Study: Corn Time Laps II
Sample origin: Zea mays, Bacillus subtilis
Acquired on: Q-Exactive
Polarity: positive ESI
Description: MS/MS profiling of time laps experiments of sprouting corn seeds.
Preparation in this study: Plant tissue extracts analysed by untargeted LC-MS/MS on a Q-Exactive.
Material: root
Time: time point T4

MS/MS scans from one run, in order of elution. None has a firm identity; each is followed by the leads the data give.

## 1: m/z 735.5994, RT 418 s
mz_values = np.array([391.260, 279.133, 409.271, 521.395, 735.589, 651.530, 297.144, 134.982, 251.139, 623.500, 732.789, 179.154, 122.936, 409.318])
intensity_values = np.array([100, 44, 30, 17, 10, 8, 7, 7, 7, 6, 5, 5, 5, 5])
Tentative formulas, best first: C40H84N2O7P+ (score 0.37, explains 79%).

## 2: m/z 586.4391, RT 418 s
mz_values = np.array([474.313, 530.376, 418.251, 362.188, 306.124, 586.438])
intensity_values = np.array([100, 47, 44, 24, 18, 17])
ion = ["C28H45NO3P+ (C8H16 lost)", "C32H53NO3P+ (C4H8 lost)", "C24H37NO3P+ (C12H24 lost)", "C20H29NO3P+", "C16H21NO3P+", "C36H61NO3P+ precursor"]
Likely formula C36H60NO3P ([M+H]+, ion C36H61NO3P+). Likely class: Benzene and substituted derivatives.
Structure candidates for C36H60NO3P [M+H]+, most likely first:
  CCCCN(CCCC)P(=O)(Oc1ccc(C(C)(C)C)cc1C(C)(C)C)Oc1ccc(C(C)(C)C)cc1C(C)(C)C (in silico), p=0.11
  CC(C)(C)c1cc(C(C)(C)C)c(OP(N)(=O)Oc2c(C(C)(C)C)cc(C(C)(C)C)cc2C(C)(C)C)c(C(C)(C)C)c1 (in silico), p=0.03
  none of these, p=0.86

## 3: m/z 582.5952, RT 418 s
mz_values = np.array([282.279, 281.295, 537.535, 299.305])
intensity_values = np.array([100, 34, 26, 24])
ion = ["C18H36NO+", "C18H37N2+", "C34H69N2O2+ (C2H7N lost)", "C18H39N2O+"]
[M+NH4]+ of C36H72N2O2; a weak lead is N-[2-(hexadecanoylamino)ethyl]octadecanamide, CCCCCCCCCCCCCCCCCC(=O)NCCNC(=O)CCCCCCCCCCCCCCC or something close to it.
Structure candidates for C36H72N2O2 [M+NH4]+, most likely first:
  N-[2-(hexadecanoylamino)ethyl]octadecanamide, CCCCCCCCCCCCCCCCCC(=O)NCCNC(=O)CCCCCCCCCCCCCCC, p=0.65
  none of these, p=0.35

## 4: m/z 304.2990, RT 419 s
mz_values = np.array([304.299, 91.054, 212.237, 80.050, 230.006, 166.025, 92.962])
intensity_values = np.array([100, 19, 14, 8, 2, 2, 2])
ion = ["C21H38N+ precursor", "C7H7+", "C14H30N+ (C7H8 lost)", "C5H6N+", "", "", ""]
[M]+ of C21H38N; a weak lead is Benzododecinium, CCCCCCCCCCCC[N+](C)(C)Cc1ccccc1 or something close to it.
Structure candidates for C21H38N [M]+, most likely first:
  Benzododecinium, CCCCCCCCCCCC[N+](C)(C)Cc1ccccc1, p=0.67
  Cetylpyridinium, CCCCCCCCCCCCCCCC[n+]1ccccc1, p=0.06
  none of these, p=0.27

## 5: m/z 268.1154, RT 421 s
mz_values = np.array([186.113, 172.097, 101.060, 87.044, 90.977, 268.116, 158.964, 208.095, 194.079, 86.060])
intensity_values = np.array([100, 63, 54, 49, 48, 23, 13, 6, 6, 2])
ion = ["C9H16NO3+ (C2H3NaO2 lost)", "C8H14NO3+ (C3H5NaO2 lost)", "C5H9O2+ (C6H10NNaO3 lost)", "C4H7O2+ (C7H12NNaO3 lost)", "", "C11H19NNaO5+ precursor", "", "C9H15NNaO3+ (C2H4O2 lost)", "C8H13NNaO3+ (C3H6O2 lost)", ""]
Likely formula C11H19NO5 ([M+Na]+, ion C11H19NNaO5+). Likely class: Carboxylic acids and derivatives. Another ion of the same compound would help confirm this.

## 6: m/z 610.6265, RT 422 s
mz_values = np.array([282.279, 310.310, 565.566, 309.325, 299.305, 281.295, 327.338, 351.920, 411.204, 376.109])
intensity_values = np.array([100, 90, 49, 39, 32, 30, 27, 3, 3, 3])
ion = ["C18H36NO+", "C20H40NO+", "C36H73N2O2+ (C2H7N lost)", "C20H41N2+", "C18H39N2O+", "C18H37N2+", "C20H43N2O+", "", "", ""]
Ion formula probably C38H80N3O2+. Another ion of the same compound would help confirm this.

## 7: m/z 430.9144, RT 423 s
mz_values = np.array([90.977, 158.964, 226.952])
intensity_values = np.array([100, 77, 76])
Reads as salt cluster ion (C6H6O12Na7+).

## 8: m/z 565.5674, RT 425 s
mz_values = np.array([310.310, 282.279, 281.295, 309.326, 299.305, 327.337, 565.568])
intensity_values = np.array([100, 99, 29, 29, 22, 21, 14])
ion = ["C20H40NO+", "C18H36NO+", "C18H37N2+", "C20H41N2+", "C18H39N2O+", "C20H43N2O+", "C36H73N2O2+ precursor"]
[M+H]+ of C36H72N2O2; probably N-[2-(hexadecanoylamino)ethyl]octadecanamide, CCCCCCCCCCCCCCCCCC(=O)NCCNC(=O)CCCCCCCCCCCCCCC or a near isomer. Likely class: Fatty Acyls.
Structure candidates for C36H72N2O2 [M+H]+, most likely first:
  N-[2-(hexadecanoylamino)ethyl]octadecanamide, CCCCCCCCCCCCCCCCCC(=O)NCCNC(=O)CCCCCCCCCCCCCCC, p=0.73
  none of these, p=0.27

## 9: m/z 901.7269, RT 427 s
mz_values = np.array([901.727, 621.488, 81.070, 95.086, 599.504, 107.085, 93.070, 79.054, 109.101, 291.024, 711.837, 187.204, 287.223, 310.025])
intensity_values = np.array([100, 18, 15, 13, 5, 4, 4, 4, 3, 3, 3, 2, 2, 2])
ion = ["C57H98NaO6+ precursor", "", "C6H9+", "C7H11+", "", "C8H11+", "C7H9+", "C6H7+", "C8H13+", "", "", "", "C16H31O4+", ""]
Ion formula probably C57H98NaO6+.

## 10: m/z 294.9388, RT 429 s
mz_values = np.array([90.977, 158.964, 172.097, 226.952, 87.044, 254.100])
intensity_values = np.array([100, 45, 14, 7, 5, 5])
Reads as inorganic or metal-containing ion.

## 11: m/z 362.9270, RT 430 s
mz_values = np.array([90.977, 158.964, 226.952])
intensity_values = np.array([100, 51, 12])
Reads as salt cluster ion (C5H5O10Na6+).

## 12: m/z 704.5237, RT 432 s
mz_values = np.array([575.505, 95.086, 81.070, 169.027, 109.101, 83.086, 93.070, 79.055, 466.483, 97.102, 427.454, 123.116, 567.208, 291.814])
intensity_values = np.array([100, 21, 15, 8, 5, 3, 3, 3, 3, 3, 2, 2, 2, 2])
ion = ["C37H67O4+ (CH8NO4P lost)", "C7H11+", "C6H9+", "C4H10O5P+", "C8H13+", "", "", "", "", "", "", "", "", ""]
[M+NH4]+ of C38H71O8P; a weak lead is CCCCCC=CCC=CCCCCCCCC(=O)OC(COC(=O)CCCCCCCCCCCCCCC)COP(=O)(O)OC or something close to it. Likely class: Glycerophospholipids.
Structure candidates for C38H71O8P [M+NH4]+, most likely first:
  CCCCCC=CCC=CCCCCCCCC(=O)OC(COC(=O)CCCCCCCCCCCCCCC)COP(=O)(O)OC, p=0.54
  CCCCCC=CCC=CCCCCCCCC(=O)OCC(COP(=O)(O)OC)OC(=O)CCCCCCCCCCCCCCC (in silico), p=0.04
  CCCCCC=CCCCCCCCC(=O)OCC(COP(=O)(O)OC)OC(=O)CCCCCCCC=CCCCCCCCCC, p=0.03
  none of these, p=0.39

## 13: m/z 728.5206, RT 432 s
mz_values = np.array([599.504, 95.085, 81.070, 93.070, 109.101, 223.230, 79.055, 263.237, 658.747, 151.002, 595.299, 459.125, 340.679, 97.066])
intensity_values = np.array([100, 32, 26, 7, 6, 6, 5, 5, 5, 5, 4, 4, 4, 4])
ion = ["C39H67O4+ (CH8NO4P lost)", "C7H11+", "C6H9+", "C7H9+", "C8H13+", "", "C6H7+", "C18H31O+", "", "", "", "", "", ""]
[M+NH4]+ of C40H71O8P; probably CCCCCC=CCC=CCCCCCCCC(=O)OCC(COP(=O)(O)OC)OC(=O)CCCCCCCC=CCC=CCCCCC or a near isomer.
Structure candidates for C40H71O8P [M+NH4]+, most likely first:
  CCCCCC=CCC=CCCCCCCCC(=O)OCC(COP(=O)(O)OC)OC(=O)CCCCCCCC=CCC=CCCCCC, p=0.70
  CCC=CCC=CCC=CCCCCCCCCCC(=O)OC(COC(=O)CCCCCCCC=CCCCCCC)COP(=O)(O)OC, p=0.03
  none of these, p=0.27

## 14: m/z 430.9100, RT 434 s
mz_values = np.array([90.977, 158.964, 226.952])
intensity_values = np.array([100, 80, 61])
Reads as inorganic or metal-containing ion.

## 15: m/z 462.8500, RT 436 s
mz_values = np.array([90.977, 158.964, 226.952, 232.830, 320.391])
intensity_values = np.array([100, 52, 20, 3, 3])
Reads as salt cluster ion (C4H8O10Cl2Na6K+).

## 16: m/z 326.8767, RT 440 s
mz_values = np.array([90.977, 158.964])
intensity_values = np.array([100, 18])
Reads as salt cluster ion (C2H4O4Cl2F3Na3K+).

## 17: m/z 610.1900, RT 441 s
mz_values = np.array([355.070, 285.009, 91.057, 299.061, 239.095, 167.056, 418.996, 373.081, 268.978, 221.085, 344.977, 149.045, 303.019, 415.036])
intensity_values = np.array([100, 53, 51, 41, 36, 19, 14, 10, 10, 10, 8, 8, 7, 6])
Reads as siloxane background ion.

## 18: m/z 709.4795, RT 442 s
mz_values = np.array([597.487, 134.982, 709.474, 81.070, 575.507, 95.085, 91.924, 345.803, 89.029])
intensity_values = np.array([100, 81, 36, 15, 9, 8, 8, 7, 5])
Likely formula C38H71O8P ([M+Na]+, ion C38H71NaO8P+).

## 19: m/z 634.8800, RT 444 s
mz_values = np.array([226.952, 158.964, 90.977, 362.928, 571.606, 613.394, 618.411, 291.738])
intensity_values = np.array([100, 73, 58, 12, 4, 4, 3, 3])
Reads as inorganic or metal-containing ion.

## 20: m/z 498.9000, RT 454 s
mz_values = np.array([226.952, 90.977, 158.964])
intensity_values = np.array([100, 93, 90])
Reads as salt cluster ion (C7H3O10F6Na6+).

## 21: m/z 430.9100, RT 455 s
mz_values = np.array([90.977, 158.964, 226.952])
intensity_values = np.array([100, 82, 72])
Reads as inorganic or metal-containing ion.

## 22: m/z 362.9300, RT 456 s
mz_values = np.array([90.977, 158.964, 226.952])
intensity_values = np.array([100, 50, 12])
Reads as salt cluster ion (C2H9O10SNa6+).

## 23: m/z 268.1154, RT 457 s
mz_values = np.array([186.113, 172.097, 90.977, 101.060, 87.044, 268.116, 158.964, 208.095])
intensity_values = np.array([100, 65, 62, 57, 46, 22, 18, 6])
ion = ["C9H16NO3+ (C2H3NaO2 lost)", "C8H14NO3+ (C3H5NaO2 lost)", "", "C5H9O2+ (C6H10NNaO3 lost)", "C4H7O2+ (C7H12NNaO3 lost)", "C11H19NNaO5+ precursor", "", "C9H15NNaO3+ (C2H4O2 lost)"]
Ion formula probably C11H19NNaO5+. Another ion of the same compound would help confirm this.

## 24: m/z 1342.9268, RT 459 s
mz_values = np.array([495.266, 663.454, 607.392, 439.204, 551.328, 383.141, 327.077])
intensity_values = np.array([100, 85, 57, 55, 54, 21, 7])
Ion formula probably C84H130NO8P2+. Another ion of the same compound would help confirm this. Some main peaks are unassigned, so the spectrum may be mixed.

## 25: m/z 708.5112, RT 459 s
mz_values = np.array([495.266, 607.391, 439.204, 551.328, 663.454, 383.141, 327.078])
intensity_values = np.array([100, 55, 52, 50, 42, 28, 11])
Precursor loses C2H7N to 663.454. Tentative formulas, best first: C44H71NO4P+ (score 0.10, explains 94%).

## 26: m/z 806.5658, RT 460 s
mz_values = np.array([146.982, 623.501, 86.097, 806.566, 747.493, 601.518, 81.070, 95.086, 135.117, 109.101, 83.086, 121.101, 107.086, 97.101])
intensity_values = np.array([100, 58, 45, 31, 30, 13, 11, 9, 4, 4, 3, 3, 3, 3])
ion = ["C2H5NaO4P+", "", "C5H12N+", "C44H82NNaO8P+ precursor", "C41H73NaO8P+ (C3H9N lost)", "", "C6H9+", "C7H11+", "", "", "", "", "", ""]
Likely formula C44H82NO8P ([M+Na]+, ion C44H82NNaO8P+). Likely class: Glycerophospholipids.

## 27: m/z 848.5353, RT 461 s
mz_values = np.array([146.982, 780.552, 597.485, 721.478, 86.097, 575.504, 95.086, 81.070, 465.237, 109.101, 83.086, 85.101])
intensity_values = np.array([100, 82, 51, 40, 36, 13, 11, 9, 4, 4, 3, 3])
By mass alone: 95.086 C7H11+, 86.097 C5H12N+, 81.070 C6H9+. Often a marker: 86.097 (leucine or isoleucine immonium); isomers are possible.

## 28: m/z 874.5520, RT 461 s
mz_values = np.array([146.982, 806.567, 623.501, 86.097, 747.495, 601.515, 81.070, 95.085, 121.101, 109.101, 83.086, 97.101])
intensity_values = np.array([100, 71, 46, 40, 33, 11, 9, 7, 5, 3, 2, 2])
By mass alone: 121.101 C9H13+, 95.085 C7H11+, 86.097 C5H12N+, 81.070 C6H9+.

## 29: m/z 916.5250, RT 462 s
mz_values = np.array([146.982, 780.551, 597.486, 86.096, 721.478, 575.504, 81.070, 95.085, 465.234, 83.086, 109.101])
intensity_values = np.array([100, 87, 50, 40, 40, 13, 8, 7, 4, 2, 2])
By mass alone: 95.085 C7H11+, 86.096 C5H12N+, 81.070 C6H9+. Often a marker: 86.096 (leucine or isoleucine immonium); isomers are possible.
